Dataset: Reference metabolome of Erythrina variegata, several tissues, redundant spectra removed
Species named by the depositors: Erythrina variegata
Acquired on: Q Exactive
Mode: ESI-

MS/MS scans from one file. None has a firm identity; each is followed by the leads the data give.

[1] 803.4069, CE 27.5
59.014/31.4 C2H3O2-;71.014/22.2 C3H3O2-;73.029/4.5 C3H5O2-;85.030/4.8 C4H5O2-;89.025/16.9 C3H5O3-;96.960/6.0;101.024/14.0 C4H5O3-;113.025/7.7 C5H5O3-;119.035/6.0 C4H7O4-;125.024/4.8 C6H5O3-;183.139/8.0 C11H19O2-;211.134/88.1 C12H19O3-;325.253/6.3 C23H33O-;343.264/5.3 C23H35O2-;359.259/4.4 C23H35O3-;369.243/5.0 C24H33O3-;387.252/9.2;397.134/15.5 C15H25O12-;405.264/18.7 C24H37O5-;591.267/4.7 C27H43O14-;609.274/4.8;803.407/100.0 C39H63O17- precursor.
Call: Likely formula C39H64O17 ([M-H]-, ion C39H63O17-).

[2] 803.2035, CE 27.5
133.029/10.6 C8H5O2-;284.032/9.1;285.040/6.3 C15H9O6-;297.040/15.0 C16H9O6-;298.048/8.3;299.056/17.0 C16H11O6-;327.051/100.0 C17H11O7-;328.054/9.2;357.061/27.9 C18H13O8-;447.093/98.9 C21H19O11-;448.096/11.7.
Call: Best ion formula, uncertain: C37H39O20-.

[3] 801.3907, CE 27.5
59.014/82.5 C2H3O2-;71.014/55.0 C3H3O2-;85.029/14.0 C4H5O2-;89.024/34.8 C3H5O3-;101.024/29.2 C4H5O3-;113.025/20.2 C5H5O3-;125.024/10.0 C6H5O3-;125.097/14.4 C8H13O-;171.103/42.3 C9H15O3-;179.056/10.5 C6H11O6-;209.119/9.7 C12H17O3-;211.133/15.6 C12H19O3-;215.144/10.7 C15H19O-;233.154/46.9 C15H21O2-;249.149/23.8 C15H21O3-;385.239/19.8 C24H33O4-;397.135/23.7 C15H25O12-;403.249/34.2 C24H35O5-;421.259/17.3 C24H37O6-;783.380/100.0 C39H59O16- (loss of H2O);784.383/24.3;801.391/82.0 C39H61O17- precursor.
Call: Best ion formula, uncertain: C39H61O17-.

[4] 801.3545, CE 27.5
59.014/100.0 C2H3O2-;71.014/28.3 C3H3O2-;73.030/7.3 C3H5O2-;85.030/12.5 C4H5O2-;89.024/12.3 C3H5O3-;96.960/4.4;101.024/16.4 C4H5O3-;113.024/20.7 C5H5O3-;119.035/4.4 C4H7O4-;125.025/5.9 C6H5O3-;143.035/4.8 C6H7O4-;161.046/4.7 C6H9O5-;593.333/8.0 C32H49O10-;611.343/42.0 C32H51O11-;612.346/6.6;629.354/16.4 C32H53O12-;653.355/6.3 C34H53O12-;671.362/11.5.
Call: Best ion formula, uncertain: C38H57O18-.

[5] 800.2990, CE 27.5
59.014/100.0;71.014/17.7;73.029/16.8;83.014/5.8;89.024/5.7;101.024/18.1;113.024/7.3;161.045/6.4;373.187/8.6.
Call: Fragments with one fitting formula: 113.024 C5H5O3-, 101.024 C4H5O3-, 89.024 C3H5O3-, 83.014 C4H3O2-, 73.029 C3H5O2-, 71.014 C3H3O2-, 59.014 C2H3O2-.

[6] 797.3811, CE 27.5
59.014/100.0 C2H3O2-;71.014/28.6 C3H3O2-;73.029/9.4 C3H5O2-;83.014/7.1 C4H3O2-;85.029/18.6 C4H5O2-;89.024/6.3 C3H5O3-;96.960/11.0;101.024/18.4 C4H5O3-;113.024/18.6 C5H5O3-;124.017/6.8;125.024/16.3 C6H5O3-;143.035/6.4 C6H7O4-;445.318/5.6 C24H45O7-;463.327/6.5 C24H47O8-;589.359/29.6 C30H53O11-;607.370/59.8 C30H55O12-;608.374/10.8;625.379/19.9 C30H57O13-;649.380/23.5 C32H57O13-;667.390/39.6 C32H59O14-;668.397/6.4;709.402/7.3 C34H61O15- (loss of C2O4).
Call: Likely formula C36H62O19 ([M-H]-, ion C36H61O19-).

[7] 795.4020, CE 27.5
59.014/100.0 C2H3O2-;71.014/38.9 C3H3O2-;73.029/10.4 C3H5O2-;83.014/9.1 C4H3O2-;85.029/20.4 C4H5O2-;89.024/12.4 C3H5O3-;97.030/6.0 C5H5O2-;101.024/24.3 C4H5O3-;113.024/24.0 C5H5O3-;125.024/12.8 C6H5O3-;143.035/6.3 C6H7O4-;160.017/5.3;487.328/5.6 C26H47O8-;587.343/10.6 C30H51O11-;605.353/24.0 C30H53O12-;631.370/25.6 C32H55O12-;649.380/39.4 C32H57O13-;650.384/6.6;667.391/11.8 C32H59O14-;691.391/17.1 C34H59O14-;709.401/29.0 C34H61O15- (loss of C3H2O3);710.405/5.5.
Call: Best ion formula, uncertain: C37H63O18-.

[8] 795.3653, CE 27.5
59.014/100.0 C2H3O2-;71.014/42.8 C3H3O2-;73.029/10.2 C3H5O2-;83.014/8.5 C4H3O2-;85.029/18.6 C4H5O2-;89.024/12.3 C3H5O3-;101.024/22.1 C4H5O3-;113.024/25.5 C5H5O3-;125.024/13.7 C6H5O3-;143.035/7.7 C6H7O4-;160.017/7.4;175.040/6.3 C10H7O3-;587.343/13.6 C30H51O11-;605.354/30.7 C30H53O12-;623.364/7.9 C30H55O13-;631.369/22.4 C32H55O12-;647.363/6.3 C32H55O13-;649.380/33.7 C32H57O13-;665.375/6.9 C32H57O14-;667.390/8.6;691.391/15.4;709.401/22.7.
Call: Best ion formula, uncertain: C36H59O19-.

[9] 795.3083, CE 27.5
59.014/19.9 C2H3O2-;61.988/4.3;71.014/7.8 C3H3O2-;96.960/5.1;101.025/4.0 C4H5O3-;132.022/21.1;133.030/4.5 C8H5O2-;134.037/46.6 C8H6O2-•;149.061/4.9 C9H9O2-;160.016/100.0;161.021/5.4;175.040/83.8 C10H7O3-;176.044/4.2;193.050/34.8 C10H9O4-;709.305/5.6;751.317/93.4 C37H51O16- (loss of CO2);752.321/22.7.
Call: Best ion formula, uncertain: C38H51O18-.

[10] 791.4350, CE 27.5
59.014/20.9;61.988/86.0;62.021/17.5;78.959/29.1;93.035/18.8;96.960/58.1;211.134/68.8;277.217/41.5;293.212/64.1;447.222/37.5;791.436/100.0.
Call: Fragments with one fitting formula: 93.035 C6H5O-, 59.014 C2H3O2-.

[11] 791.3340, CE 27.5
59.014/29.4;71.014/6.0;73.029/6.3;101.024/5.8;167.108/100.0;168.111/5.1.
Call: Fragments with one fitting formula: 101.024 C4H5O3-, 73.029 C3H5O2-, 71.014 C3H3O2-, 59.014 C2H3O2-.

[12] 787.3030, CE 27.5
59.014/100.0 C2H3O2-;71.014/21.0 C3H3O2-;73.029/20.1 C3H5O2-;83.014/5.8 C4H3O2-;89.024/18.3 C3H5O3-;101.024/24.2 C4H5O3-;113.024/10.8 C5H5O3-;119.035/8.5 C4H7O4-;149.046/4.3 C5H9O5-;161.046/10.7 C6H9O5-;179.056/6.0 C6H11O6-;373.186/5.2 C18H29O8-.
Call: Best ion formula, uncertain: C36H51O19-.

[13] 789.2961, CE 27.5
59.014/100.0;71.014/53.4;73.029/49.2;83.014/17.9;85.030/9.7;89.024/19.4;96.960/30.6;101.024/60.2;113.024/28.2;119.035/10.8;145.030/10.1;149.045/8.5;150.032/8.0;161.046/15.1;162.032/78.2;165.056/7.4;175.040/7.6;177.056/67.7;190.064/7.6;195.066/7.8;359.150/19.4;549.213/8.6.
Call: Fragments with one fitting formula: 113.024 C5H5O3-, 101.024 C4H5O3-, 89.024 C3H5O3-, 85.030 C4H5O2-, 83.014 C4H3O2-, 73.029 C3H5O2-, 71.014 C3H3O2-, 59.014 C2H3O2-.

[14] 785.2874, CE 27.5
59.014/47.0 C2H3O2-;71.014/13.9 C3H3O2-;73.029/17.0 C3H5O2-;83.014/5.9 C4H3O2-;89.024/4.0 C3H5O3-;101.024/18.1 C4H5O3-;113.024/6.2 C5H5O3-;148.053/95.4 C9H8O2-•;149.057/4.3;161.045/6.9 C6H9O5-;163.076/100.0 C10H11O2-;164.080/5.2.
Call: Best ion formula, uncertain: C36H49O19-.

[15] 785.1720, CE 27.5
121.030/100.0 C7H5O2-;209.045/73.7 C10H9O5-;313.071/4.6 C17H13O6-;401.087/9.4 C20H17O9-.
Call: Tentatively O=C(O)c1ccc(C(=O)OCCOC(=O)c2ccc(C(=O)OCCOC(=O)c3ccc(C(=O)OCCOC(=O)c4ccc(C(=O)OCCO)cc4)cc3)cc2)cc1 (C40H34O17, [M-H]-).
Chance of each structure for C40H34O17 [M-H]-: O=C(O)c1ccc(C(=O)OCCOC(=O)c2ccc(C(=O)OCCOC(=O)c3ccc(C(=O)OCCOC(=O)c4ccc(C(=O)OCCO)cc4)cc3)cc2)cc1 (67%) | something else (33%)

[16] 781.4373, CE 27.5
59.014/15.5 C2H3O2-;71.014/4.5 C3H3O2-;97.029/7.5 C5H5O2-;99.009/10.6 C4H3O3-;163.113/8.1 C11H15O-;181.123/17.2 C11H17O2-;207.103/51.5 C12H15O3-;225.113/100.0 C12H17O4-;226.117/6.0;243.124/11.7 C12H19O5-;277.217/89.9 C18H29O2-;278.220/8.9;443.191/4.2 C21H31O10-;461.203/45.0 C21H33O11-;462.206/4.4;721.416/31.0 C39H61O12- (loss of C2H4O2);722.421/6.6.
Call: Best ion formula, uncertain: C41H65O14-.

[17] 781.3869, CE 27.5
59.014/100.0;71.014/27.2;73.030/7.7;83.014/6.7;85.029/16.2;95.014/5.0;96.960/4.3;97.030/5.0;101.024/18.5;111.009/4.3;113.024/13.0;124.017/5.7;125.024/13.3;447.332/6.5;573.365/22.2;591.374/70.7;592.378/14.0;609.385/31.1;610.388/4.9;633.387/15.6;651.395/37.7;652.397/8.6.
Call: Fragments with one fitting formula: 125.024 C6H5O3-, 113.024 C5H5O3-, 101.024 C4H5O3-, 85.029 C4H5O2-, 83.014 C4H3O2-, 73.030 C3H5O2-, 71.014 C3H3O2-, 59.014 C2H3O2-.

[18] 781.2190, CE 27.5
133.029/11.6 C8H5O2-;284.032/8.7;285.040/6.8 C15H9O6-;297.040/15.3 C16H9O6-;298.047/7.9;299.056/18.4 C16H11O6-;327.051/95.6 C17H11O7-;328.054/9.0;339.051/4.0 C18H11O7-;357.061/25.9 C18H13O8-;447.093/100.0 C21H19O11-;448.096/11.3.
Call: Likely formula C35H42O20 ([M-H]-, ion C35H41O20-).

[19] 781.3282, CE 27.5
57.034/100.0 C3H5O-;59.014/68.2 C2H3O2-;81.035/9.5 C5H5O-;96.960/6.7;99.045/54.8 C5H7O2-;101.024/25.6 C4H5O3-;125.024/24.5 C6H5O3-;132.022/7.4;134.037/82.0 C8H6O2-•;149.061/53.5 C9H9O2-;160.016/46.0;175.040/72.2 C10H7O3-;193.050/31.5 C10H9O4-;249.077/12.9 C13H13O5-;267.087/29.5 C13H15O6-;309.098/29.2 C15H17O7-;545.239/23.9 C29H37O10-;563.249/84.6 C29H39O11-;564.253/12.3;605.261/11.0 C31H41O12-;637.287/24.9 C32H45O13-;781.328/56.3 C38H53O17- precursor.
Call: Best ion formula, uncertain: C38H53O17-.

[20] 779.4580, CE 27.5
55.019/1.8 C3H3O-;57.034/2.0 C3H5O-;58.006/1.1;59.014/19.5 C2H3O2-;68.998/1.1 C3HO2-;71.014/24.4 C3H3O2-;72.993/1.4 C2HO3-;73.029/2.9 C3H5O2-;75.009/11.8 C2H3O3-;83.014/3.7 C4H3O2-;85.029/12.4 C4H5O2-;87.009/1.4 C3H3O3-;89.024/8.3 C3H5O3-;95.014/4.8 C5H3O2-;99.009/10.0 C4H3O3-;101.024/10.9 C4H5O3-;113.025/9.6 C5H5O3-;119.035/2.4 C4H7O4-;157.014/1.4 C6H5O5-;439.358/3.1 C30H47O2-;509.398/2.2;779.458/100.0 C42H67O13- precursor.
Call: [M-H]- of C42H68O13; a weak lead is CC1(C)CCC2(C)C(O)CC3(C)C(=CCC4C5(C)CCC(OC6OC(C(=O)O)C(O)C(O)C6OC6OC(CO)C(O)C(O)C6O)C(C)(C)C5CCC43C)C2C1 or something close to it.
Chance of each structure for C42H68O13 [M-H]-: Azukisaponin I, CC1(C)CC(O)C2(C)CCC3(C)C(=CCC4C5(C)CCC(OC6OC(C(=O)O)C(O)C(O)C6OC6OC(CO)C(O)C(O)C6O)C(C)(C)C5CCC43C)C2C1 (14%) | CC1(C)CCC2(C)C(O)CC3(C)C(=CCC4C5(C)CCC(OC6OC(C(=O)O)C(O)C(O)C6OC6OC(CO)C(O)C(O)C6O)C(C)(C)C5CCC43C)C2C1 (7%) | something else (79%)

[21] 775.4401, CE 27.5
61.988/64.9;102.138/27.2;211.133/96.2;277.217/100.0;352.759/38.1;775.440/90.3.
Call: Best ion formula, uncertain: C39H68O13P-.

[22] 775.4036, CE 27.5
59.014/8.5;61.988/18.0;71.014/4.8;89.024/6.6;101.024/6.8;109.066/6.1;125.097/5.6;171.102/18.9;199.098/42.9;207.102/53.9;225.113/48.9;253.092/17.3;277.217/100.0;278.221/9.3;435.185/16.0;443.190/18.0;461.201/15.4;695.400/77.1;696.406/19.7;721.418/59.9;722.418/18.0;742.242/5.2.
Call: Fragments with one fitting formula: 109.066 C7H9O-, 101.024 C4H5O3-, 89.024 C3H5O3-, 59.014 C2H3O2-.
